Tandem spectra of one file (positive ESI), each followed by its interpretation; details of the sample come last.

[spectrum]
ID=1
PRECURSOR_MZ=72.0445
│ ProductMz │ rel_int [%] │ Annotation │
│ 72.0445 │ 100 │ C3H6NO+ precursor │
│ 54.0342 │ 20 │ C3H4N+ loss of H2O │
│ 55.0546 │ 5 │  │
│ 55.0182 │ 3 │ C3H3O+ loss of NH3 │
│ 57.0577 │ 2 │  │
Interpretation: Ion C3H6NO+, likely [M+H]+ of C3H5NO; structure open. RT 448 s. CE 30.
Chance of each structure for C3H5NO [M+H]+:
- 1-iminopropan-2-one, CC(=O)C=N (10%)
- 2-iminopropanal, CC(=N)C=O (7%)
- 3-hydroxypropanonitrile, N#CCCO (6%)
- 3-methyloxiran-2-imine, CC1OC1=N (5%)
- something else (72%)

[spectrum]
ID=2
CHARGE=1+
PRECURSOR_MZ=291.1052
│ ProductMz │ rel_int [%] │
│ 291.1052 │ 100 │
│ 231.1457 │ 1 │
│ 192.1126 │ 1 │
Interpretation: Composition C10H20NaO8+; not identified further. This ion alone may not settle the call. RT 448 s. CE 30.

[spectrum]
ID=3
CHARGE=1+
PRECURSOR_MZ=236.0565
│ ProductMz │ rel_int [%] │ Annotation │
│ 236.0565 │ 100 │ C6H15NNaO5S+ precursor │
│ 128.0683 │ 8 │ C4H11NNaO2+ │
│ 218.0459 │ 6 │ C6H13NNaO4S+ loss of H2O │
│ 132.1019 │ 5 │ C6H14NO2+ │
│ 174.0196 │ 3 │ C4H9NNaO3S+ loss of C2H6O2 │
│ 219.0473 │ 2 │  │
│ 130.9772 │ 1 │ C2H4NaO3S+ │
│ 59.0115 │ 1 │  │
│ 161.0631 │ 1 │  │
│ 59.0152 │ 1 │  │
Interpretation: [M+Na]+ of C6H15NO5S; best candidate, uncertain: O=S(=O)(O)CCN(CCO)CCO. Class: Organic sulfonic acids and derivatives. RT 449 s. CE 30.
Chance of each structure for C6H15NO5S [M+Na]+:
- O=S(=O)(O)CCN(CCO)CCO (64%)
- something else (36%)

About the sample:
Sample origin: Arabidopsis thaliana
Acquired on: Thermo Q Exactive HF hybrid Orbitrap
Material: plant tissue
Method: HILIC amide, positive mode
Data set: Arabidopsis Nit1 knockout metabolomics
